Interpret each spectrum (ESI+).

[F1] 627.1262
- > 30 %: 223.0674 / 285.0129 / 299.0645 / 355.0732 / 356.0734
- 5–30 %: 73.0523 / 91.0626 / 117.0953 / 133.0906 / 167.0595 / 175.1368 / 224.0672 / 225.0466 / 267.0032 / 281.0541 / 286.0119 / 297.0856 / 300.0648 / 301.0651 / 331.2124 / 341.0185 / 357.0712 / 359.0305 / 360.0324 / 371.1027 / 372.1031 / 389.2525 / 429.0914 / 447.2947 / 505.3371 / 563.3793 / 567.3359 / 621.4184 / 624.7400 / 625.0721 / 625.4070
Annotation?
Likely siloxane background ion. Estimated probability 0.95. Retention time: 9.1 min.

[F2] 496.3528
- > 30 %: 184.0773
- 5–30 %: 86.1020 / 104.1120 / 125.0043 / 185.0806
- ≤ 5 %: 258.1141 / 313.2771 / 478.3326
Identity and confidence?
Candidate ion formulas, none certain: C28H51NO4P+ (68% of fragment height). The first would be C28H50NO4P as [M+H]+. Retention time: 6.7 min.

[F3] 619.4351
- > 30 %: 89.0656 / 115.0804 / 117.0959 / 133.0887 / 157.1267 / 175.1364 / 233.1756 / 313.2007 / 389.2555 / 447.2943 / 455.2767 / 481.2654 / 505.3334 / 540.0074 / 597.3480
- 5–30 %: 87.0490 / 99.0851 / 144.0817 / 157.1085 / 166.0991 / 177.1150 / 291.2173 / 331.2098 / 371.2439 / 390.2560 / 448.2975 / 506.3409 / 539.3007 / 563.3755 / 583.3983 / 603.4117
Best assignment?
Precursor loses C4H8 to 563.3755. Retention time: 8.7 min.

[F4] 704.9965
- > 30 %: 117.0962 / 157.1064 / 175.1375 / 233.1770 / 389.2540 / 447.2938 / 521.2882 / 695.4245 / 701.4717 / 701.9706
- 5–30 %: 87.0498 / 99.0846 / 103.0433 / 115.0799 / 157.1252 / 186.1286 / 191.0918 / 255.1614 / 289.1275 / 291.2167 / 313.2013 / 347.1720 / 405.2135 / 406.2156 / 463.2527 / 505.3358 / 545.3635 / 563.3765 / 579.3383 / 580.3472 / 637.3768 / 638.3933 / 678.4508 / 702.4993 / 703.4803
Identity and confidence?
Candidate ion formulas, none certain: C19H22BrF3KN4O14+ (45% of fragment height). Retention time: 8.2 min.

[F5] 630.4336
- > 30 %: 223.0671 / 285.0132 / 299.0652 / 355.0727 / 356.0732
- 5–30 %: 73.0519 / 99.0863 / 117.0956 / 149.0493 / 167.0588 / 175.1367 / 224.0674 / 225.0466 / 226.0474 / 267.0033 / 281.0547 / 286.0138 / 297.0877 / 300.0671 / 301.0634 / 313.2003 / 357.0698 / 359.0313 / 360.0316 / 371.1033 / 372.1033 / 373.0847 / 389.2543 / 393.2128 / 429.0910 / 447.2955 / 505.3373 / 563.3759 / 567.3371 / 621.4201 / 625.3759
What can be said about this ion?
Likely siloxane background ion. Estimated probability 0.95. Retention time: 9.1 min.

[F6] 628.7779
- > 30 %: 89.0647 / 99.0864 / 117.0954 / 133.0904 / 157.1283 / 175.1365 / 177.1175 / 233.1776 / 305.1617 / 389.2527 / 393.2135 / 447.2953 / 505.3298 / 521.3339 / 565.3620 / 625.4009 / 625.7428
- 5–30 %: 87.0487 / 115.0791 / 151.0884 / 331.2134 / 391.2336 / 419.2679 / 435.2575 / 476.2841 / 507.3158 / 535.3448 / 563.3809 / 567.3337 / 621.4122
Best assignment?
Likely siloxane background ion. A better scan would help confirm this. Estimated probability 0.93. Retention time: 9.0 min.

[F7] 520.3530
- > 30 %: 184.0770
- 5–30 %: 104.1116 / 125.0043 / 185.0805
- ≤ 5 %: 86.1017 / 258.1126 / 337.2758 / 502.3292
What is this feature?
Candidate ion formulas, none certain: C30H51NO4P+ (67% of fragment height). The first would be C30H50NO4P as [M+H]+. Retention time: 6.5 min.

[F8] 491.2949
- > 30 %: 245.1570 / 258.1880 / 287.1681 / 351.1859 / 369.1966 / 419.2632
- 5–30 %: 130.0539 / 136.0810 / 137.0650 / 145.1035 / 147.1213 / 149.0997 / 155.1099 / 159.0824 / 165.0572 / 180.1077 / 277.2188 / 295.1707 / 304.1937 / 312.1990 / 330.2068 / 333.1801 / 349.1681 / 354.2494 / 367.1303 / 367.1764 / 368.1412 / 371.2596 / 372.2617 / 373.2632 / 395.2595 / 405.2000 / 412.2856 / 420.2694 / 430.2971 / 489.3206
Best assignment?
Candidate ion formulas, none certain: C27H43N2O4S+ (86% of fragment height). Retention time: 4.8 min.

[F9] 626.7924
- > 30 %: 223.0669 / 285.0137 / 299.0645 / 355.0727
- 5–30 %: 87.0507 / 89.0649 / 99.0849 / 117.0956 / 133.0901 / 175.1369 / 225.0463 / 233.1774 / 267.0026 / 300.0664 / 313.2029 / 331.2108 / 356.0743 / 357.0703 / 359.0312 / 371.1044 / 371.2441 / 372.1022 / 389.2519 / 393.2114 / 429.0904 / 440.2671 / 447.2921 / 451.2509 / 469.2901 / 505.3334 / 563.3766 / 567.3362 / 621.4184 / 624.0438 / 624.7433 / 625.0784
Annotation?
Likely siloxane background ion. Estimated probability 0.95. Retention time: 9.1 min.

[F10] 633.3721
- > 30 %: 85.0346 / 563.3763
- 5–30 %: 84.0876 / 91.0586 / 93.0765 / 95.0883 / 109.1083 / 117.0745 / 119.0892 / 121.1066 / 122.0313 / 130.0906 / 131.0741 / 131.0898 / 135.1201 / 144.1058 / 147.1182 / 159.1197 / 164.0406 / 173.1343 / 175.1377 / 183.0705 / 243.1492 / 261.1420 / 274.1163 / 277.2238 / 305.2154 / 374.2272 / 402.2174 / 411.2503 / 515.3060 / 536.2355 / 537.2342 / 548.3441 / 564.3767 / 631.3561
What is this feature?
Unknown. Retention time: 6.1 min.

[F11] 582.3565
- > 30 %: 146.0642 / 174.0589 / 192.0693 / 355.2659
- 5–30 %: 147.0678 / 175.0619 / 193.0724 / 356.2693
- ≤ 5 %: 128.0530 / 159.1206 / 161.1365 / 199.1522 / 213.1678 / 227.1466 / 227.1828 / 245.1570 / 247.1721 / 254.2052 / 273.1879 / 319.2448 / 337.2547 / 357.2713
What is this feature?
Ion formula probably C30H50N3O6S+. The selected precursor is its M+2 isotope peak. Estimated probability 0.54. Retention time: 6.4 min.

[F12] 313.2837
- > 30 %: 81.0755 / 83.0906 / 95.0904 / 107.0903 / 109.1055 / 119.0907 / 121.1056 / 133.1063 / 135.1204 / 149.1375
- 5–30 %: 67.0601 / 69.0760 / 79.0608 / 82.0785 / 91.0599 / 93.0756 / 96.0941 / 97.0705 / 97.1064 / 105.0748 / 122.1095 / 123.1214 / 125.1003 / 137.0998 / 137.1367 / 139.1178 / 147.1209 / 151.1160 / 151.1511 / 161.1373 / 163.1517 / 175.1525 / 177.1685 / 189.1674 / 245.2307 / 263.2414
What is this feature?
Ion formula probably C18H37N2O2+. A better scan would help confirm this. Some main peaks are unassigned, so the spectrum may be mixed. Retention time: 7.8 min.

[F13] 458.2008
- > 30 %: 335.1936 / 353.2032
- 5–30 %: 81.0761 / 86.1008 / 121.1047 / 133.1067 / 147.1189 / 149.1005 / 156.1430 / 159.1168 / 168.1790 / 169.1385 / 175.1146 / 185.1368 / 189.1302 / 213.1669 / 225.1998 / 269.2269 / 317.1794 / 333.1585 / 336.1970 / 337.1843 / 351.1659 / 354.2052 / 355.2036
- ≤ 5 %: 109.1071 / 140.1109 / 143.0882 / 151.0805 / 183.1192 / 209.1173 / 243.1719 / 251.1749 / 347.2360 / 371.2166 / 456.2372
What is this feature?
Precursor loses C2H8NO4P to 317.1794. Candidate ion formulas, none certain: C25H32NO5S+ (81% of fragment height). Retention time: 5.3 min.

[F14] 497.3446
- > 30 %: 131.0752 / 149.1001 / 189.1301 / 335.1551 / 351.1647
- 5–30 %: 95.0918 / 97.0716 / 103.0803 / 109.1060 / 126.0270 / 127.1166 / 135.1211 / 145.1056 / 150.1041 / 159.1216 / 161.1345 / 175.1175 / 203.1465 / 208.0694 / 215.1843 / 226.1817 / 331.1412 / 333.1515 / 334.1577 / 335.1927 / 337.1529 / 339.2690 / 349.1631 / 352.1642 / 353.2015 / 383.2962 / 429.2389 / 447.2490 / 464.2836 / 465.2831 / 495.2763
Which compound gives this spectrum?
Ion formula probably C27H49N2O4S+. Another ion of the same compound would help confirm this. Estimated probability 0.58. Retention time: 5.3 min.
Fragment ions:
226.1817 C13H24NO2+
215.1843 C13H27S+
203.1465 C11H23OS+
175.1175 C9H19OS+
161.1345 C12H17+
159.1216 C9H19S+
149.1001 C7H17OS+
145.1056 C8H17S+

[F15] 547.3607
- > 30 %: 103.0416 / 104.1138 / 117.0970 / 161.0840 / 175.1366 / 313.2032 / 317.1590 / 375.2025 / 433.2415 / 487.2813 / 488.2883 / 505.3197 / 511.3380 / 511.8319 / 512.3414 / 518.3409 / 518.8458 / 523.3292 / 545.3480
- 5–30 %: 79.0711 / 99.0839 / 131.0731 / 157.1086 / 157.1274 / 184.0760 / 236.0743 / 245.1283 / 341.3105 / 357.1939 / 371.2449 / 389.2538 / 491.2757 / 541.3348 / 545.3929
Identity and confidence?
Precursor loses 2 H2O to 511.3380, C3H9N to 488.2883. Retention time: 7.4 min.

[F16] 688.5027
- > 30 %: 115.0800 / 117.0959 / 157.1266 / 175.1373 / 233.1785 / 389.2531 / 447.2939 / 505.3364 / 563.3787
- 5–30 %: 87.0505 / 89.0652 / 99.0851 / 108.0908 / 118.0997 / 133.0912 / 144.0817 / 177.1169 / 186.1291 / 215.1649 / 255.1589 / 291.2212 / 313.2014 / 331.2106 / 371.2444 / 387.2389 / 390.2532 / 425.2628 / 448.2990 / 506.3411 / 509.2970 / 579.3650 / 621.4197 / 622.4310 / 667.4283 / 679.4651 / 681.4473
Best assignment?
Ion formula probably C37H70NO10+. This spectrum alone may not be enough to confirm it. Estimated probability 0.57. Retention time: 9.1 min.
Fragment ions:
622.4310 C35H60NO8+ (loss of C2H10O2)
563.3787 C29H55O10+
505.3364 C26H49O9+
447.2939 C23H43O8+
390.2532 C19H36NO7+
387.2389 C20H35O7+
371.2444 C20H35O6+
313.2014 C17H29O5+
255.1589 C14H23O4+
215.1649 C12H23O3+
186.1291 C13H16N+

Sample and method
Species: Mus musculus
MS platform: impact
Time: day 24 post-infection
Material: feces
Extract: 50% methanol
Health: healthy
Method: LC-MS C18 positive ESI, maXis Impact
Treatment: uninfected control
Infection phase: post
Latitude and longitude as deposited: 32.84 N, 117.26 W
